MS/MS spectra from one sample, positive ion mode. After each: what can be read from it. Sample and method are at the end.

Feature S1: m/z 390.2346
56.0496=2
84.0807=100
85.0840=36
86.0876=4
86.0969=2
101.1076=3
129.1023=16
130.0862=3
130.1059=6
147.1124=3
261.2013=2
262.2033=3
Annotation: Tentatively aspartyllysyllysine, NCCCCC(NC(=O)C(CCCCN)NC(=O)C(N)CC(=O)O)C(=O)O or a related isomer (C16H31N5O6, [M+H]+). Estimated probability 0.51. The spectrum may be mixed. tR 15.7 min. CE 50.
Fragment ions: m/z 84.0807 C5H10N+ | m/z 129.1023 C6H13N2O+

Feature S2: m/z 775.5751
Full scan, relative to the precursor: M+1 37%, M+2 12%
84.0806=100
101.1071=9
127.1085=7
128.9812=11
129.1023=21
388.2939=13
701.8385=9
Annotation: Best ion formula, uncertain: C36H75N10O8+. Estimated probability 0.68. tR 15.8 min. CE 50.
Fragment ions: m/z 84.0806 C5H10N+ | m/z 101.1071 C5H13N2+ | m/z 128.9812 C4HO5+ | m/z 129.1023 C6H13N2O+

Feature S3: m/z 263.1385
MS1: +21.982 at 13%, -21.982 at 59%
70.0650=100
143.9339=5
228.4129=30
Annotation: Likely formula C14H18N2O3 ([M+H]+, ion C14H19N2O3+). A better scan would help confirm this. Estimated probability 0.82. tR 15.8 min. CE 50.
Fragment ions: m/z 70.0650 C4H8N+ (loss of C10H11NO3)

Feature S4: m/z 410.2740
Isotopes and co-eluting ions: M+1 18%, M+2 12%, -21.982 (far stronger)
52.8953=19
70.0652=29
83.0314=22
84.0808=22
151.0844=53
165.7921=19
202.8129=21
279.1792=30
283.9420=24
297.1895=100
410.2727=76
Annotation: Likely formula C18H37N5O4 ([M+Na]+, ion C18H37N5NaO4+). A better scan would help confirm this. Estimated probability 0.91. tR 15.7 min. CE 50.
Structure candidates for C18H37N5O4 [M+Na]+, most likely first: Lys-Lys-Ile, CCC(C)C(NC(=O)C(CCCCN)NC(=O)C(N)CCCCN)C(=O)O: 11% | Lys-Lys-Leu, CC(C)CC(NC(=O)C(CCCCN)NC(=O)C(N)CCCCN)C(=O)O: 4% | none of these: 85%
Fragment ions: m/z 70.0652 C4H8N+ | m/z 84.0808 C5H10N+ | m/z 151.0844 C6H12N2NaO+ | m/z 279.1792 C12H24N4NaO2+ (loss of C6H13NO2) | m/z 297.1895 C12H26N4NaO3+ (loss of C6H11NO) | m/z 410.2727 C18H37N5NaO4+ (precursor)

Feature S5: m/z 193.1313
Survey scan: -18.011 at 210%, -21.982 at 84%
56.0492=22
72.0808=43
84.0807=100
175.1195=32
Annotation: Likely formula C9H18N2O ([M+Na]+, ion C9H18N2NaO+). Another ion of the same compound would help confirm this. Estimated probability 0.71. tR 15.8 min. CE 50.
Fragment ions: m/z 56.0492 C3H6N+ (loss of C6H12NNaO) | m/z 72.0808 C4H10N+ (loss of C5H8NNaO) | m/z 84.0807 C5H10N+ (loss of C4H8NNaO) | m/z 175.1195 C9H16N2Na+ (loss of H2O)

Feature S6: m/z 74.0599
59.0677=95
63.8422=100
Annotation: Ion formula C3H8NO+; adduct and structure open. A better scan would help confirm this. Much of the strong signal is not assigned to this ion. tR 15.8 min. CE 50.

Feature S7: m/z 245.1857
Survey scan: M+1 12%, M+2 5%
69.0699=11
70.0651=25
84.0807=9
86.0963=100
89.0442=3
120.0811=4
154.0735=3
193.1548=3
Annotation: Tentatively H-Leu-Ile-OH, CCC(C)C(NC(=O)C(N)CC(C)C)C(=O)O or a related isomer (C12H24N2O3, [M+H]+). Class: Carboxylic acids and derivatives. Estimated probability 0.57. tR 15.8 min. CE 50.
Fragment ions: m/z 69.0699 C5H9+ (loss of C7H16N2O3) | m/z 70.0651 C4H8N+ (loss of C8H17NO3) | m/z 84.0807 C5H10N+ (loss of C7H15NO3) | m/z 86.0963 C5H12N+ (loss of C7H13NO3) | m/z 120.0811 C8H10N+ (loss of C4H15NO3)

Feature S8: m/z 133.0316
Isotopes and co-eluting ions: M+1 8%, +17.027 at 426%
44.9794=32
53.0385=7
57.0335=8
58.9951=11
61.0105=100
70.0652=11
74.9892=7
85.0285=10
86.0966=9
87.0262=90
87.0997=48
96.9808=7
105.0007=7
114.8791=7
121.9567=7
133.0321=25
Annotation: Precursor loses CH2O2 to 87.0262. By mass alone: 85.0285 C4H5O2+, 57.0335 C3H5O+, 53.0385 C4H5+. tR 15.8 min. CE 50.

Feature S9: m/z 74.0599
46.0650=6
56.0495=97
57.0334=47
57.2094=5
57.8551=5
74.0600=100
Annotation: Likely formula C3H7NO ([M+H]+, ion C3H8NO+). Estimated probability 0.89. tR 15.7 min. CE 50.
Structure candidates for C3H7NO [M+H]+, most likely first: Aminoacetone, CC(=O)CN: 39% | Propanamide, CCC(N)=O: 9% | 2-aminoprop-2-en-1-ol, C=C(N)CO: 3% | none of these: 49%
Fragment ions: m/z 46.0650 C2H8N+ (loss of CO) | m/z 56.0495 C3H6N+ (loss of H2O) | m/z 57.0334 C3H5O+ (loss of NH3) | m/z 74.0600 C3H8NO+ (precursor)

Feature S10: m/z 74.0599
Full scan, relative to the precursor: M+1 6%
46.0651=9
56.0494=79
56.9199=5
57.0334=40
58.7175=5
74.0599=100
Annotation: Likely formula C3H7NO ([M+H]+, ion C3H8NO+). Estimated probability 0.89. tR 15.8 min. CE 50.
Structure candidates for C3H7NO [M+H]+, most likely first: Aminoacetone, CC(=O)CN: 39% | Propanamide, CCC(N)=O: 9% | 2-aminoprop-2-en-1-ol, C=C(N)CO: 3% | none of these: 49%
Fragment ions: m/z 46.0651 C2H8N+ (loss of CO) | m/z 56.0494 C3H6N+ (loss of H2O) | m/z 57.0334 C3H5O+ (loss of NH3) | m/z 74.0599 C3H8NO+ (precursor)

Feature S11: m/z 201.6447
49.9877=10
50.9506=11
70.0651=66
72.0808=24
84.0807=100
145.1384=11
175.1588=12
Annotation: Unassigned. tR 15.7 min. CE 50.

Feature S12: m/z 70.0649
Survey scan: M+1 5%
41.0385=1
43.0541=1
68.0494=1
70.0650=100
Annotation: Ion formula C4H8N+; adduct and structure open. Estimated probability 0.99. tR 15.8 min. CE 50.
Fragment ions: m/z 41.0385 C3H5+ (loss of CH3N) | m/z 43.0541 C3H7+ (loss of HCN) | m/z 70.0650 C4H8N+ (precursor)

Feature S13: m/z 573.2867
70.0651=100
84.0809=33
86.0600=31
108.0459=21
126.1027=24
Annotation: Best ion formula, uncertain: C22H42N6NaO10+. Another ion of the same compound would help confirm this. Estimated probability 0.71. The spectrum may be mixed. tR 15.8 min. CE 50.
Fragment ions: m/z 70.0651 C4H8N+ | m/z 84.0809 C5H10N+ | m/z 86.0600 C4H8NO+ | m/z 126.1027 C6H12N3+

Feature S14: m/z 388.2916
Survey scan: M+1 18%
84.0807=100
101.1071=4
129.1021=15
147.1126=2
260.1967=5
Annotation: Likely formula C18H37N5O4 ([M+H]+, ion C18H38N5O4+). Estimated probability 0.98. tR 15.7 min. CE 50.
Structure candidates for C18H37N5O4 [M+H]+, most likely first: lysylleucyllysine, CC(C)CC(NC(=O)C(N)CCCCN)C(=O)NC(CCCCN)C(=O)O: 13% | leucyllysyllysine, CC(C)CC(N)C(=O)NC(CCCCN)C(=O)NC(CCCCN)C(=O)O: 4% | lysylisoleucyllysine, CCC(C)C(NC(=O)C(N)CCCCN)C(=O)NC(CCCCN)C(=O)O: 4% | none of these: 79%
Fragment ions: m/z 84.0807 C5H10N+ | m/z 129.1021 C6H13N2O+ | m/z 260.1967 C12H26N3O3+ (loss of C6H12N2O)

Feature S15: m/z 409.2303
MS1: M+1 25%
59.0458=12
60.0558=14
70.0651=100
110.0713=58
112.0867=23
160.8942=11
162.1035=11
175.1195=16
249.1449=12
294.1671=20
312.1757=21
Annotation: Likely formula C17H28N8O4 ([M+H]+, ion C17H29N8O4+). Estimated probability 0.95. tR 15.8 min. CE 50.
Structure candidates for C17H28N8O4 [M+H]+, most likely first: NC(N)=NCCCC(NC(=O)C(Cc1cnc[nH]1)NC(=O)C1CCCN1)C(=O)O: 16% | NC(N)=NCCCC(N)C(=O)NC(Cc1cnc[nH]1)C(=O)N1CCCC1C(=O)O: 8% | none of these: 76%
Fragment ions: m/z 70.0651 C4H8N+ | m/z 110.0713 C5H8N3+ | m/z 112.0867 C5H10N3+ | m/z 162.1035 C11H14O+• | m/z 175.1195 C6H15N4O2+ | m/z 249.1449 C11H17N6O+ (loss of C6H12N2O3) | m/z 294.1671 C12H20N7O2+ (loss of C5H9NO2)

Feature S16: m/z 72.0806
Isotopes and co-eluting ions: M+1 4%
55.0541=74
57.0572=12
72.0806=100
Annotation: Ion formula C4H10N+; adduct and structure open. Possibly formed in the source. Estimated probability 1.00. tR 15.8 min. CE 50.
Fragment ions: m/z 55.0541 C4H7+ (loss of NH3) | m/z 72.0806 C4H10N+ (precursor)

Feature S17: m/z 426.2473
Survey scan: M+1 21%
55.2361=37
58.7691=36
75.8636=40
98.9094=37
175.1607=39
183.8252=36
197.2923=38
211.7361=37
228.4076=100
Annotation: Ion formula C18H37KN5O4+; adduct and structure open. Another ion of the same compound would help confirm this. Much of the strong signal is not assigned to this ion. tR 15.8 min. CE 50.

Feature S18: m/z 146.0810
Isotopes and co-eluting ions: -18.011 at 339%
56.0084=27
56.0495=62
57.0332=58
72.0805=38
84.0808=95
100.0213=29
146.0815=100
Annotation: Likely formula C6H11NO3 ([M+H]+, ion C6H12NO3+). Estimated probability 0.84. tR 15.8 min. CE 50.
Fragment ions: m/z 56.0495 C3H6N+ (loss of C3H6O3) | m/z 57.0332 C3H5O+ (loss of C3H7NO2) | m/z 72.0805 C4H10N+ (loss of C2H2O3) | m/z 84.0808 C5H10N+ (loss of CH2O3) | m/z 146.0815 C6H12NO3+ (precursor)

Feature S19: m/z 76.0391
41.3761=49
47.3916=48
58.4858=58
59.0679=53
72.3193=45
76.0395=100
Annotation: Best ion formula, uncertain: C2H6NO2+. A better scan would help confirm this. Much of the strong signal is not assigned to this ion. tR 15.8 min. CE 50.

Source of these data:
Mass spectrometer: Thermo Orbitrap Exploris 240
Sample: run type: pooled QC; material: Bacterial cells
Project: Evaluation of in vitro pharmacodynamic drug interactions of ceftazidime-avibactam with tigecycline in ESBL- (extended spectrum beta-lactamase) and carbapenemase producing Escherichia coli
